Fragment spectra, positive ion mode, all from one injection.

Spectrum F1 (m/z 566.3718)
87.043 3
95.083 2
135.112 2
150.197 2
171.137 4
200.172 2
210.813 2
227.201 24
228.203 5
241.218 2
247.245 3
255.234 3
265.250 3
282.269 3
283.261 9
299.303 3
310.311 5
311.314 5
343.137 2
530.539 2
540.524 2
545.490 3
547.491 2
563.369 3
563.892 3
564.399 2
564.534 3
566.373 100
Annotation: By mass alone: 87.043 C4H7O2+. Retention time: 517 s.

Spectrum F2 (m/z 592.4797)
99.079 13 C6H11O+
102.065 10
116.072 10
117.054 19 C5H9O3+
117.091 41 C6H13O2+
161.136 11
171.137 97 C10H19O2+
172.136 20
175.130 31
195.136 12 C12H19O2+
199.168 25 C12H23O2+
204.153 10
227.199 37 C14H27O2+
233.176 28
239.145 12
255.232 100 C16H31O2+
256.233 22
283.265 12
291.216 10 C15H31O5+
295.226 14 C18H31O3+
310.312 26
311.289 24
311.311 18
327.342 21
367.268 18 C18H39O7+
493.321 24
590.874 10
592.473 54 C32H66NO8+ precursor
Annotation: Ion formula probably C32H66NO8+. A better scan would help confirm this. Retention time: 522 s.

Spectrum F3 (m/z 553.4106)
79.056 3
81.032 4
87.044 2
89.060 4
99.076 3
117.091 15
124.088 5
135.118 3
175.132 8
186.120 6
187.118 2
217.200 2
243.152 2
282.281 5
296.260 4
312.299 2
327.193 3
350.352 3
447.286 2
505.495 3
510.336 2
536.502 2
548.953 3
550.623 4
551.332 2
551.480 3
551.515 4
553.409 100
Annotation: Ion formula probably C30H58NaO7+. This ion alone may not settle the call. Retention time: 526 s.

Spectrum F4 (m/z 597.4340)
227.201 1 C14H27O2+
311.295 1 C20H39O2+
594.494 1
597.434 100 C32H62NaO8+ precursor
Annotation: Ion formula probably C32H62NaO8+. This ion alone may not settle the call. Retention time: 520 s.

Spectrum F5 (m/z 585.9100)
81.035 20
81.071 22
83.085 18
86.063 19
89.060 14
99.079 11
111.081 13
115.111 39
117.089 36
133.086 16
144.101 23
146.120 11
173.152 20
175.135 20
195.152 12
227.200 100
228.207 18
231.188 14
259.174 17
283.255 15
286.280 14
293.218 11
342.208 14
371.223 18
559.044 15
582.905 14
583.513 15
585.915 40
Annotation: By mass alone: 89.060 C4H9O2+, 83.085 C6H11+, 81.071 C6H9+. Retention time: 515 s.

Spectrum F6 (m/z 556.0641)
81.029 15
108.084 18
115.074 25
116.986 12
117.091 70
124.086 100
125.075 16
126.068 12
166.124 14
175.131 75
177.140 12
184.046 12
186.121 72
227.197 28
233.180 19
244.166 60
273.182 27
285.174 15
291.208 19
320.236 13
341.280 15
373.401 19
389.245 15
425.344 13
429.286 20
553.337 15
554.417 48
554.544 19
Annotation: No confident match or formula. Retention time: 529 s.

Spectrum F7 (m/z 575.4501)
85.101 3
95.086 6 C7H11+
171.138 19 C10H19O2+
199.168 100 C12H23O2+
200.171 11
227.199 94 C14H27O2+
228.203 21
235.173 4
255.230 20 C16H31O2+
279.229 6 C18H31O2+
291.244 3
307.258 3
311.292 18 C20H39O2+
312.292 6
317.245 3
389.280 3
405.365 3
477.403 5
539.445 4
541.465 3
557.454 16
558.465 8
559.465 18
560.492 3
572.426 3
573.403 4
573.460 4
573.510 3
Annotation: Tentatively CCCCCCCCCCCC(=O)OCCOCCOCCOCCOCCOC(=O)CCCCCCCCC or a related isomer (C32H62O8, [M+H]+). Class: Glycerolipids. Retention time: 521 s.
Chance of each structure for C32H62O8 [M+H]+: 68% CCCCCCCCCCCC(=O)OCCOCCOCCOCCOCCOC(=O)CCCCCCCCC; 32% something else

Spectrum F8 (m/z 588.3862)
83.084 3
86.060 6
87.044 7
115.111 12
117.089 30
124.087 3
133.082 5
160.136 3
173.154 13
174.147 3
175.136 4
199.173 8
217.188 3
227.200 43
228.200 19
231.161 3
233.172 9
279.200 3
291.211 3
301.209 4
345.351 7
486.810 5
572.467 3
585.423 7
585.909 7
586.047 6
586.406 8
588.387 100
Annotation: By mass alone: 173.154 C10H21O2+, 87.044 C4H7O2+, 86.060 C4H8NO+, 83.084 C6H11+. Retention time: 514 s.

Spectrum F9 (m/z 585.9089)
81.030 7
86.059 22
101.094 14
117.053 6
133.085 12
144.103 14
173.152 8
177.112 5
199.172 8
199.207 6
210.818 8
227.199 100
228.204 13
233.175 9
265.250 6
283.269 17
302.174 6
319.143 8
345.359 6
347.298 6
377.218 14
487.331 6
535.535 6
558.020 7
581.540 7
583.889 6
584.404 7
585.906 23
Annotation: By mass alone: 117.053 C5H9O3+, 86.059 C4H8NO+. Retention time: 514 s.

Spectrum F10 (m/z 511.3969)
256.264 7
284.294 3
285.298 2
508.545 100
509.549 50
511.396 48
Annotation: Ion formula probably C28H56NaO6+. A better scan would help confirm this. Some main peaks are unassigned, so the spectrum may be mixed. Retention time: 519 s.

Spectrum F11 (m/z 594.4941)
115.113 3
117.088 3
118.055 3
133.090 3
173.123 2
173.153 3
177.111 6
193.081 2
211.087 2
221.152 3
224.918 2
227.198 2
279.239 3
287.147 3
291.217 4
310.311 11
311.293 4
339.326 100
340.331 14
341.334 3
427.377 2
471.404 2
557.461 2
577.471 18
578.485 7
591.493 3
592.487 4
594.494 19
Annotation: Likely formula C32H64O8 ([M+NH4]+, ion C32H68NO8+). Some main peaks are unassigned, so the spectrum may be mixed. Retention time: 518 s.

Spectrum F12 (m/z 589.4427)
99.080 8 C6H11O+
101.096 8 C6H13O+
115.111 57 C7H15O+
117.090 100 C6H13O2+
135.097 10
173.150 9
175.130 58 C9H19O3+
176.136 9
199.168 8 C12H23O2+
227.196 23
228.206 11
233.172 22 C12H25O4+
257.193 11
277.217 9 C18H29O2+
283.261 7 C18H35O2+
290.225 7
291.217 11 C15H31O5+
310.309 9
339.333 11
349.266 7
447.267 8
570.458 7
586.399 11
586.476 7
587.296 8
587.414 14
587.508 14
589.442 9 C36H61O6+ precursor
Annotation: Ion formula probably C36H61O6+. A better scan would help confirm this. Retention time: 515 s.

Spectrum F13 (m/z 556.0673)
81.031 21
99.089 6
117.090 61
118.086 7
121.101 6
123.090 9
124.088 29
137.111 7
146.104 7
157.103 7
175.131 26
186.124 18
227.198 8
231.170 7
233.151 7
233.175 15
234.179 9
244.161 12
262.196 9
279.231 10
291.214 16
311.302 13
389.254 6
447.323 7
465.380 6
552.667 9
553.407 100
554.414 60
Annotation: By mass alone: 121.101 C9H13+, 118.086 C5H12NO2+. Retention time: 527 s.

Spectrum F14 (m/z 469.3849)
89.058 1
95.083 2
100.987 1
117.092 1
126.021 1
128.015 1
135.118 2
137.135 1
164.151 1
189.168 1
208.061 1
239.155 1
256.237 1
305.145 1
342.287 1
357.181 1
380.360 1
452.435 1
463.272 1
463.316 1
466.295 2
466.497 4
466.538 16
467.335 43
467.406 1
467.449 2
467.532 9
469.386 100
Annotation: Ion formula probably C26H54NaO5+. This ion alone may not settle the call. Retention time: 511 s.

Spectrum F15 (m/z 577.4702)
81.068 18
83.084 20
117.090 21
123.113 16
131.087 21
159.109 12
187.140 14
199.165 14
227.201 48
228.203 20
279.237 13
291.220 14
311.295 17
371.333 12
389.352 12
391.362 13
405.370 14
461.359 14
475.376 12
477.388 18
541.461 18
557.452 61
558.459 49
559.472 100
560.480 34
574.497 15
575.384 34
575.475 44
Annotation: Ion formula probably C32H65O8+. A better scan would help confirm this. Some main peaks are unassigned, so the spectrum may be mixed. Retention time: 512 s.

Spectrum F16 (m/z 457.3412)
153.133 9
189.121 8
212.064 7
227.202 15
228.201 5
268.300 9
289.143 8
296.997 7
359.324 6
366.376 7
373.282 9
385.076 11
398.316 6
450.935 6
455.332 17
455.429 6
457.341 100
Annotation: Ion formula probably C28H45N2O3+. A better scan would help confirm this. Retention time: 526 s.

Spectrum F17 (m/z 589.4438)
86.060 24
101.096 16 C6H13O+
115.077 17
115.094 13
115.111 97 C7H15O+
117.089 65 C6H13O2+
118.094 19
159.139 10
173.153 96 C10H21O2+
174.142 32
175.131 100 C9H19O3+
227.203 11
233.175 84 C12H25O4+
273.157 9
282.293 12
291.212 10 C15H31O5+
307.256 10
309.340 9
311.295 11 C20H39O2+
317.177 10
339.325 45 C22H43O2+
349.255 11 C18H37O6+
367.288 10
481.851 10
586.412 21
587.365 9
587.419 15
587.509 24
Annotation: Ion formula probably C36H61O6+. A better scan would help confirm this. Retention time: 517 s.

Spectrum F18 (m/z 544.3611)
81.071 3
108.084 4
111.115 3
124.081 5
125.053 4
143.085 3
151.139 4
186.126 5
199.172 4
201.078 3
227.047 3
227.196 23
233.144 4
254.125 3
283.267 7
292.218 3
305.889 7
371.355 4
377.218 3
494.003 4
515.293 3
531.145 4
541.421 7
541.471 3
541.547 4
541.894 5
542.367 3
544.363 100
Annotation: Ion formula probably C27H55KNO7+. This ion alone may not settle the call. Retention time: 519 s.

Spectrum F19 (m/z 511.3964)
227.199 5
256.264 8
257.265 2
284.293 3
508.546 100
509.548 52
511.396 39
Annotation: Ion formula probably C28H56NaO6+. A better scan would help confirm this. Some main peaks are unassigned, so the spectrum may be mixed. Retention time: 521 s.

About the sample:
Species: Homo sapiens
Mass spectrometer: maXis
Study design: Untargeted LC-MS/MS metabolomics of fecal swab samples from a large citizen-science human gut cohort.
Material: feces
Extract: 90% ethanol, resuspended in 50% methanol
Clinical group: unhealthy (not otherwise specified)
Data set: AmericanGut3K dataset
Tags: Fecal
